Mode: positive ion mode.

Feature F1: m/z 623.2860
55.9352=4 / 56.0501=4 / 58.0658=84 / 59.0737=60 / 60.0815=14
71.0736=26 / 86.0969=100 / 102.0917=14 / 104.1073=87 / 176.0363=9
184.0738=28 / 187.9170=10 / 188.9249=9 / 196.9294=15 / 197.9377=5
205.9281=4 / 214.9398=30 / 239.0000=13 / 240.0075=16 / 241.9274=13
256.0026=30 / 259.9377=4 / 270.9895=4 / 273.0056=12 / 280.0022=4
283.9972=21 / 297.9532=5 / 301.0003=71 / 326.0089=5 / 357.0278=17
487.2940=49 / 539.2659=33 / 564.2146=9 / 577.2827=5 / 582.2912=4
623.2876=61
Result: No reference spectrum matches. Formula: undetermined. Small ions: 104.1073 C5H14NO+, 102.0917 C5H12NO+, 86.0969 C5H12N+, 60.0815 C3H10N+, 58.0658 C3H8N+. Commonly read as 104.1073 (choline), though other structures fit. Elutes at 428 s.

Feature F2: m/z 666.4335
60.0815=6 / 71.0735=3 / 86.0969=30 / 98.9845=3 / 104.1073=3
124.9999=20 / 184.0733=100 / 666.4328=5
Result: A weak lead: PC 25:1;O2, C33H64NO10P, [M+H]+. Elutes at 432 s.
Assigned peaks: 60.0815 = C3H10N+; 86.0969 = C5H12N+; 124.9999 = C2H6O4P+; 184.0733 = C5H15NO4P+; 666.4328 = C33H65NO10P+ (precursor)

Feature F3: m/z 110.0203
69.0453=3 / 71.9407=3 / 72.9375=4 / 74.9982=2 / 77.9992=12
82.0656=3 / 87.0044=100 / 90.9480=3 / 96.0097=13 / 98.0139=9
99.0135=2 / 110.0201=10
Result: Reads as magnesium adduct ion (MgC2H4N3O+). A better scan would help confirm this. Elutes at 425 s.

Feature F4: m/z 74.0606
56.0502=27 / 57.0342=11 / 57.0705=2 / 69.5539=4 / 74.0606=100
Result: Best ion formula, uncertain: C3H8NO+. Elutes at 425 s.
Ranked candidates for C3H7NO [M+H]+: 2-aminoprop-2-en-1-ol, C=C(N)CO 15%; N-Methylacetamide, CNC(C)=O 11%; Propanamide, CCC(N)=O 9%; 3-aminoprop-2-en-1-ol, NC=CCO 8%; Aminoacetone, CC(=O)CN 7%; other 50%
Assigned peaks: 56.0502 = C3H6N+ loss of H2O; 57.0342 = C3H5O+ loss of NH3; 74.0606 = C3H8NO+ (precursor)

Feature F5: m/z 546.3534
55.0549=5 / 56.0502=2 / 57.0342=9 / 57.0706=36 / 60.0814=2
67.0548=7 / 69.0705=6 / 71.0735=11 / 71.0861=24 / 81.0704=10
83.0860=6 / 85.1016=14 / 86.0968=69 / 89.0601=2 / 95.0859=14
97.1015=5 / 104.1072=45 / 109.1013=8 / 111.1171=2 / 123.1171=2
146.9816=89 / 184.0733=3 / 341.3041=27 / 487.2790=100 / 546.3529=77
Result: C26H54NNaO7P+; most likely C26H54NO7P as [M+Na]+. No structure assigned. Class: Glycerophospholipids. Elutes at 424 s.
Assigned peaks: 55.0549 = C4H7+; 57.0342 = C3H5O+; 57.0706 = C4H9+; 67.0548 = C5H7+; 69.0705 = C5H9+; 71.0861 = C5H11+; 81.0704 = C6H9+; 83.0860 = C6H11+; 85.1016 = C6H13+; 86.0968 = C5H12N+; 95.0859 = C7H11+; 97.1015 = C7H13+; 104.1072 = C5H14NO+; 109.1013 = C8H13+; 146.9816 = C2H5NaO4P+; 487.2790 = C23H45NaO7P+ loss of C3H9N; 546.3529 = C26H54NNaO7P+ (precursor)

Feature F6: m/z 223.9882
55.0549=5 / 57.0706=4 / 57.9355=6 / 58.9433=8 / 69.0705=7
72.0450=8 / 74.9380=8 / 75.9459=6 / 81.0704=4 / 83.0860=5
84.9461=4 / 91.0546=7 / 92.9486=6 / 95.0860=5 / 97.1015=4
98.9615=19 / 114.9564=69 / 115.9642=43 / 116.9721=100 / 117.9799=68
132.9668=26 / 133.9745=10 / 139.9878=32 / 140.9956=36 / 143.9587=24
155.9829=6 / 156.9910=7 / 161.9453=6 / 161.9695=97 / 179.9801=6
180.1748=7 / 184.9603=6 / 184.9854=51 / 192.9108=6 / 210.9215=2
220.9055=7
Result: Likely inorganic or metal-containing ion. Elutes at 426 s.

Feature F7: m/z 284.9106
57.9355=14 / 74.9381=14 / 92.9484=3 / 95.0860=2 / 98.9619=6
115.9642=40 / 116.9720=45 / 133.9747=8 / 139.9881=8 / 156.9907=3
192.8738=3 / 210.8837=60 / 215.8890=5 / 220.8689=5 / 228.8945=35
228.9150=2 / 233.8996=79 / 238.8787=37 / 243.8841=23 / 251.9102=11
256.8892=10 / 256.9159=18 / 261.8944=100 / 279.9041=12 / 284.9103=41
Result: Likely inorganic or metal-containing ion. Elutes at 426 s.

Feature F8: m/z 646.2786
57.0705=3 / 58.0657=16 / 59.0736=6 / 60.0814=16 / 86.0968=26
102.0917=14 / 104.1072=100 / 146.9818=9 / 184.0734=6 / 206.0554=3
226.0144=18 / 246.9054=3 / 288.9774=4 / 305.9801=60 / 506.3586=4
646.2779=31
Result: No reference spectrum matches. Formula: undetermined. Small ions: 104.1072 C5H14NO+, 102.0917 C5H12NO+, 86.0968 C5H12N+, 60.0814 C3H10N+, 58.0657 C3H8N+. Commonly read as 104.1072 (choline), though other structures fit. Elutes at 425 s.

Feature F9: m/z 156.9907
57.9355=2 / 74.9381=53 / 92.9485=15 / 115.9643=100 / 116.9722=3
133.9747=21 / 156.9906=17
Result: Likely inorganic or metal-containing ion. Elutes at 432 s.

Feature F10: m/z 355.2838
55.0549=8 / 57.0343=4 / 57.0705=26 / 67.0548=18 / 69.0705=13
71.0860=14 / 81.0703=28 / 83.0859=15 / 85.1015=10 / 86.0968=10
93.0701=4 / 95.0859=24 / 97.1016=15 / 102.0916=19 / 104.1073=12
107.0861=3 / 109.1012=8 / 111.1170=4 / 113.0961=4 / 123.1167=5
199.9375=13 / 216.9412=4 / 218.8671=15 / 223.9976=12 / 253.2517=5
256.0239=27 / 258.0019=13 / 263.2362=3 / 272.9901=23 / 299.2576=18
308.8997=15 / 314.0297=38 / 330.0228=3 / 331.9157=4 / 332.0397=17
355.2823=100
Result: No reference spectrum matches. Formula: undetermined. Small ions: 123.1167 C9H15+, 113.0961 C7H13O+, 111.1170 C8H15+, 109.1012 C8H13+, 107.0861 C8H11+, 104.1073 C5H14NO+, 102.0916 C5H12NO+, 97.1016 C7H13+, 95.0859 C7H11+, 93.0701 C7H9+, 86.0968 C5H12N+, 85.1015 C6H13+, 83.0859 C6H11+, 81.0703 C6H9+, 71.0860 C5H11+, 69.0705 C5H9+, 67.0548 C5H7+, 57.0705 C4H9+, 57.0343 C3H5O+, 55.0549 C4H7+. Commonly read as 104.1073 (choline), though other structures fit. Elutes at 427 s.

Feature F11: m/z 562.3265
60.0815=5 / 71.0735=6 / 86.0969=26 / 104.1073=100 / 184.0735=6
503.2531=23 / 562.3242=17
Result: A weak lead: LPC 18:0, C26H54NO7P, [M+K]+. Elutes at 431 s.
Assigned peaks: 60.0815 = C3H10N+; 86.0969 = C5H12N+; 104.1073 = C5H14NO+; 503.2531 = C23H45KO7P+ loss of C3H9N; 562.3242 = C26H54KNO7P+ (precursor)

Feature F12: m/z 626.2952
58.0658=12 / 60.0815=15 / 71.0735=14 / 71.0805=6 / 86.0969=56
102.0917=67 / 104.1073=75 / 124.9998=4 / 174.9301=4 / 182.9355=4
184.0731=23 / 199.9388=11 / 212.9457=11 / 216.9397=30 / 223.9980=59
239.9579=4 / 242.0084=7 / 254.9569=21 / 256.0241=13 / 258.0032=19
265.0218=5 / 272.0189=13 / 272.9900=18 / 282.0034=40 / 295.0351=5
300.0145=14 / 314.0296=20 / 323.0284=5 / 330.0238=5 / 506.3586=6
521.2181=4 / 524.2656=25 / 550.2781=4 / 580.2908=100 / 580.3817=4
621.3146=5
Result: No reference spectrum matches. Tentative formulas, best first: C26H48N3O12S+ (score 0.10, explains 97%). Losses from the precursor: CH2O2 to 580.2908. Small ions: 104.1073 C5H14NO+, 102.0917 C5H12NO+, 86.0969 C5H12N+, 60.0815 C3H10N+, 58.0658 C3H8N+. Commonly read as 104.1073 (choline), though other structures fit. Elutes at 427 s.

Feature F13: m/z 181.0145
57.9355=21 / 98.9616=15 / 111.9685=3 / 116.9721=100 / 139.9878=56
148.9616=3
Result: Likely inorganic or metal-containing ion. Elutes at 422 s.

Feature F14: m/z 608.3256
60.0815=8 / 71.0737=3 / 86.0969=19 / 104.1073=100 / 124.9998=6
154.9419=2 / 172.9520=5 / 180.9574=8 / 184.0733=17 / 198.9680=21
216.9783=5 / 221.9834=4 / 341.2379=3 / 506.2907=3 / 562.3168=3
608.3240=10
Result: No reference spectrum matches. Formula: undetermined. Small ions: 104.1073 C5H14NO+, 86.0969 C5H12N+, 60.0815 C3H10N+. Commonly read as 104.1073 (choline), though other structures fit. Elutes at 431 s.

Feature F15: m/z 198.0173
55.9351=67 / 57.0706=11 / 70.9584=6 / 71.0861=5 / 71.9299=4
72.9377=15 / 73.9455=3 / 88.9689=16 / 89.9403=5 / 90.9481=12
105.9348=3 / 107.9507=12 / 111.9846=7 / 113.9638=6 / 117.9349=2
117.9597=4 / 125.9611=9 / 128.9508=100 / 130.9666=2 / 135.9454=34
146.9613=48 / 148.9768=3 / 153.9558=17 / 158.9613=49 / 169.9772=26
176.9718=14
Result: Likely inorganic or metal-containing ion. Elutes at 431 s.

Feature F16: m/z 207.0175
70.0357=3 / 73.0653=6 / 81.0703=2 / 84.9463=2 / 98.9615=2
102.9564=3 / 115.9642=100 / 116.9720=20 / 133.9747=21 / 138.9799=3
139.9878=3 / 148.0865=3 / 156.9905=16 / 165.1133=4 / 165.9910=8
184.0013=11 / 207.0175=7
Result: Likely inorganic or metal-containing ion. Elutes at 427 s.

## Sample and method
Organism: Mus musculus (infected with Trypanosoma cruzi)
Mass spectrometer: Q Exactive
Sample metadata: method: polar C18, positive mode, Q Exactive; health: acute Chagas disease; treatment: benznidazole; extract: methanol (100%); material: blood plasma; latitude and longitude as deposited: 35.19 N, 97.44 W
Data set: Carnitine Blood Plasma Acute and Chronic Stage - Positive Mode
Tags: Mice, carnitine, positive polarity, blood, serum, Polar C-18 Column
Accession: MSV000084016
